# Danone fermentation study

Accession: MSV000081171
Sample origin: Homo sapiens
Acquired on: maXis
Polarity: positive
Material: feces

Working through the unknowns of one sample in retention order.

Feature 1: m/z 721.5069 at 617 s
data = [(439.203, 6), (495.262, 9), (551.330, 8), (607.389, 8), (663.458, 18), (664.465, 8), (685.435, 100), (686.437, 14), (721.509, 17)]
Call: Ion formula probably C44H70N2O4P+. This ion alone may not settle the call. Some main peaks are unassigned, so the spectrum may be mixed.

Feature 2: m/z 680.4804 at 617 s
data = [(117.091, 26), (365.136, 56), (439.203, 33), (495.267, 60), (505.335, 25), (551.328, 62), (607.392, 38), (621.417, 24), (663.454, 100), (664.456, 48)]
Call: Ion formula probably C42H67NO4P+. Likely class: Organic phosphoric acids and derivatives. A better scan would help confirm this. Confidence 0.86.
Peak assignments: 663.454 C42H64O4P+ (NH3 lost) | 607.392 C38H56O4P+ (C4H11N lost) | 551.328 C34H48O4P+ | 495.267 C30H40O4P+ | 439.203 C26H32O4P+

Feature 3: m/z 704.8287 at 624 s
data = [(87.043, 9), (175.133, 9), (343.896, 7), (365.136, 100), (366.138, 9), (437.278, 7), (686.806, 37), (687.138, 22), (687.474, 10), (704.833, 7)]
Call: By mass alone: 87.043 C4H7O2+. No formula scored well. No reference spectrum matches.

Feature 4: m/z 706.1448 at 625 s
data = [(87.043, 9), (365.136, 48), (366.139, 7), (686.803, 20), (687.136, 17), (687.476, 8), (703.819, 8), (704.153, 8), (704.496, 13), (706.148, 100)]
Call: By mass alone: 87.043 C4H7O2+. No formula scored well. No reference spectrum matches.

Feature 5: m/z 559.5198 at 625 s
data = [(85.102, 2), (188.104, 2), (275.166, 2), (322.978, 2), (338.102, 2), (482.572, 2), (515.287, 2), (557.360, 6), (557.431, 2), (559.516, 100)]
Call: Ion formula probably C34H68N2NaO2+. This ion alone may not settle the call.

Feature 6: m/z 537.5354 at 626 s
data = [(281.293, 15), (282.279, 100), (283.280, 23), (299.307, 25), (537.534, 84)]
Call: [M+H]+ of C34H68N2O2; a weak lead is N-[2-(hexadecanoylamino)ethyl]hexadecanamide, CCCCCCCCCCCCCCCC(=O)NCCNC(=O)CCCCCCCCCCCCCCC or something close to it. A better scan would help confirm this. Confidence 0.70.
Structure candidates for C34H68N2O2 [M+H]+, most likely first: N-[2-(hexadecanoylamino)ethyl]hexadecanamide, CCCCCCCCCCCCCCCC(=O)NCCNC(=O)CCCCCCCCCCCCCCC 0.70 | none of these 0.30
Peak assignments: 537.534 C34H69N2O2+ precursor | 299.307 C18H39N2O+ | 282.279 C18H36NO+

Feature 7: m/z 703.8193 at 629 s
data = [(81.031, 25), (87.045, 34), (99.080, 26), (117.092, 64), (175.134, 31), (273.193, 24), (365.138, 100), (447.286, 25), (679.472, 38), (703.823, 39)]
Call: By mass alone: 117.092 C6H13O2+, 87.045 C4H7O2+. No formula scored well. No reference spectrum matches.

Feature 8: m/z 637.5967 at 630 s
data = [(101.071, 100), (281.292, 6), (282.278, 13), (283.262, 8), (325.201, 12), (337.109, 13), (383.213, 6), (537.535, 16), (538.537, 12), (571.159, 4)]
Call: Reads as inorganic or metal-containing ion. A better scan would help confirm this. Confidence 0.71.

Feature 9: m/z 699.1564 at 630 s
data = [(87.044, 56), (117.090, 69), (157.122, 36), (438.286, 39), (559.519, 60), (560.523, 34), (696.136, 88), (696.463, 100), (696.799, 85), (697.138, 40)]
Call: By mass alone: 87.044 C4H7O2+. No formula scored well. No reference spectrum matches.

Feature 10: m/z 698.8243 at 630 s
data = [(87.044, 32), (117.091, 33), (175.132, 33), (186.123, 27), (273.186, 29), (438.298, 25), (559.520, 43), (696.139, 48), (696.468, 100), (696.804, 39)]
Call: By mass alone: 117.091 C6H13O2+, 87.044 C4H7O2+. No formula scored well. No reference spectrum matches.

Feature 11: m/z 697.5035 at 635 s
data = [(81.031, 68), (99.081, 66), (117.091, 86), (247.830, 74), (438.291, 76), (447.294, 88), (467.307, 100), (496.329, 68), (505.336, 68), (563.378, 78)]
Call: By mass alone: 117.091 C6H13O2+, 99.081 C6H11O+. No formula scored well. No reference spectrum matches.

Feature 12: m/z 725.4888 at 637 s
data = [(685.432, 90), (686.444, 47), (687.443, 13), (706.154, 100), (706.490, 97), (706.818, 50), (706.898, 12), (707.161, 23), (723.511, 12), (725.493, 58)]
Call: No formula scored well. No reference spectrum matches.

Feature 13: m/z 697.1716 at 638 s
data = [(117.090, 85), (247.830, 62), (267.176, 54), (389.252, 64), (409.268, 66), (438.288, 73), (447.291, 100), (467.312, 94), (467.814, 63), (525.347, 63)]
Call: No formula scored well. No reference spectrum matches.

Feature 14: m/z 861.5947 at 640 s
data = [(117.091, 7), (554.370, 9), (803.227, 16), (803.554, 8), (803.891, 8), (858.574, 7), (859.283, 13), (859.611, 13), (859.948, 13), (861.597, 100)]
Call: By mass alone: 117.091 C6H13O2+. No formula scored well. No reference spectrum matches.

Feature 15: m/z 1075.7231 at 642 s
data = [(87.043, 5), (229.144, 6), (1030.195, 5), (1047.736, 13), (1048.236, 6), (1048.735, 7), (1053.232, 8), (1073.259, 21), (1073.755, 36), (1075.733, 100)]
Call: By mass alone: 87.043 C4H7O2+. No formula scored well. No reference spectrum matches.

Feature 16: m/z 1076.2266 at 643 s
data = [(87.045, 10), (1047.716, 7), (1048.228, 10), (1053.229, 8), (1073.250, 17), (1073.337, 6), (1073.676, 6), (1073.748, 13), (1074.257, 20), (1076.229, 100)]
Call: Neutral losses: CO to 1048.228. By mass alone: 87.045 C4H7O2+. No formula scored well. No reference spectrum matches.

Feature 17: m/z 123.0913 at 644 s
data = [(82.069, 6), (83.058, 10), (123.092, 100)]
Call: Ion formula probably C7H11N2+. A better scan would help confirm this.

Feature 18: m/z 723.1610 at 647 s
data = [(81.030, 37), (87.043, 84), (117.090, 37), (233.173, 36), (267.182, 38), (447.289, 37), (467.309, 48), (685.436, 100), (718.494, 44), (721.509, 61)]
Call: By mass alone: 87.043 C4H7O2+. No formula scored well. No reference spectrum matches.

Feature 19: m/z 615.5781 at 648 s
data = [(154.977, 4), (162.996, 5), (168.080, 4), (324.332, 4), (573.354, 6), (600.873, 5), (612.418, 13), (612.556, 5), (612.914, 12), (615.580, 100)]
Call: Ion formula probably C38H76N2NaO2+. This ion alone may not settle the call.

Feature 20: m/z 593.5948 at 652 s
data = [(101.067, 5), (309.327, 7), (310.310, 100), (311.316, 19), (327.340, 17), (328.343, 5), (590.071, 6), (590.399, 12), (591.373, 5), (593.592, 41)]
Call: Ion formula probably C38H77N2O2+. A better scan would help confirm this. Confidence 0.81.
Structure candidates for C38H76N2O2 [M+H]+, most likely first: CCCCCCCCCCCCCCCCCC(=O)NCCNC(=O)CCCCCCCCCCCCCCCCC 0.28 | CC(C)CCCCCCCCCCCCCCC(=O)NCCNC(=O)CCCCCCCCCCCCCCC(C)C 0.08 | none of these 0.64
Peak assignments: 593.592 C38H77N2O2+ precursor | 310.310 C20H40NO+ | 309.327 C20H41N2+

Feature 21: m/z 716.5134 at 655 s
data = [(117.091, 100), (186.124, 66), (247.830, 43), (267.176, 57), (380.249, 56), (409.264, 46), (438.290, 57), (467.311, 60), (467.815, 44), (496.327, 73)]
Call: By mass alone: 117.091 C6H13O2+. No formula scored well. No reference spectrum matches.

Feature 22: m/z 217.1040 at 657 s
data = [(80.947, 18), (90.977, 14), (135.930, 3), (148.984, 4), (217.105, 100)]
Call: Reads as inorganic or metal-containing ion. A better scan would help confirm this. Confidence 0.78.

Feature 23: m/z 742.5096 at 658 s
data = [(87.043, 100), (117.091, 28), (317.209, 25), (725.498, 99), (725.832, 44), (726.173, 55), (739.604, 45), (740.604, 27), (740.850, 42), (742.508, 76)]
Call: By mass alone: 117.091 C6H13O2+, 87.043 C4H7O2+. No formula scored well. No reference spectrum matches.

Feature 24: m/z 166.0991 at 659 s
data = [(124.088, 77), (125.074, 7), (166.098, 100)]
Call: Likely formula C8H11N3O ([M+H]+, ion C8H12N3O+).

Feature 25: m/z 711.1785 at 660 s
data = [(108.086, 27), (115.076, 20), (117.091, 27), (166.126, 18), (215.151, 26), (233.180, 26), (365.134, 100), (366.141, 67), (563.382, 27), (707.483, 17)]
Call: By mass alone: 115.076 C6H11O2+. No formula scored well. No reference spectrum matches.

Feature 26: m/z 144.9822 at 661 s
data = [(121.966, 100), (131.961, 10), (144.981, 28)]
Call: Reads as inorganic or metal-containing ion. Confidence 0.80.

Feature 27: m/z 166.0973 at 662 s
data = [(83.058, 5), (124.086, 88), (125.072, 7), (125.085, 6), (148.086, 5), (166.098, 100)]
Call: Likely formula C8H11N3O ([M+H]+, ion C8H12N3O+). A better scan would help confirm this. Confidence 0.84.
Structure candidates for C8H11N3O [M+H]+, most likely first: N-(2,5-dimethylpyrimidin-4-yl)acetamide, CC(=O)Nc1nc(C)ncc1C (in silico) 0.08 | CC(=O)Nc1cnc(C)nc1C (in silico) 0.04 | CC(=O)Nc1nc(C)cnc1C (in silico) 0.03 | none of these 0.85
Peak assignments: 166.098 C8H12N3O+ precursor | 148.086 C8H10N3+ (H2O lost) | 124.086 C6H10N3+ (C2H2O lost)

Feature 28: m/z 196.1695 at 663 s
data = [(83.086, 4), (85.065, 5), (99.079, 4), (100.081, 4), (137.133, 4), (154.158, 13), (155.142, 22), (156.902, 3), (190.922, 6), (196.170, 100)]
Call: The ion is C12H22NO+. A better scan would help confirm this.

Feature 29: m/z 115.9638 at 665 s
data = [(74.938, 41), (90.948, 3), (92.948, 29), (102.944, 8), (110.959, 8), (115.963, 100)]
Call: Reads as inorganic or metal-containing ion. Confidence 0.80.

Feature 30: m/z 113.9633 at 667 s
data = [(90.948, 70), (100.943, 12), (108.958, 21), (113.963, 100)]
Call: Reads as inorganic or metal-containing ion. Confidence 0.80.

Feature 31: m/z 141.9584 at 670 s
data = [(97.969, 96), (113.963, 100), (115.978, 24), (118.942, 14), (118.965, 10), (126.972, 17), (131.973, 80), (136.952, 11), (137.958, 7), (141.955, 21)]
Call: Reads as inorganic or metal-containing ion. Confidence 0.80.

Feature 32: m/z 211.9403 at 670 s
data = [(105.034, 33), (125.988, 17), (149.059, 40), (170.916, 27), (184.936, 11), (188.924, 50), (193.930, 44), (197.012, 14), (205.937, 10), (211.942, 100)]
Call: Ion formula probably C3H3NO6PS+. A better scan would help confirm this. Some main peaks are unassigned, so the spectrum may be mixed.

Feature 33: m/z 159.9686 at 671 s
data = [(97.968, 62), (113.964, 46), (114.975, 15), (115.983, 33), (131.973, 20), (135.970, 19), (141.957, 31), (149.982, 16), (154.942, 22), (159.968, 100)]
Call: Reads as inorganic or metal-containing ion. Confidence 0.65.

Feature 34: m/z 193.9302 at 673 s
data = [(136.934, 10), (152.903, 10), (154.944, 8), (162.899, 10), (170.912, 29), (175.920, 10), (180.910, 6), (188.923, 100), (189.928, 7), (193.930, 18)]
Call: Reads as inorganic or metal-containing ion. Confidence 0.80.
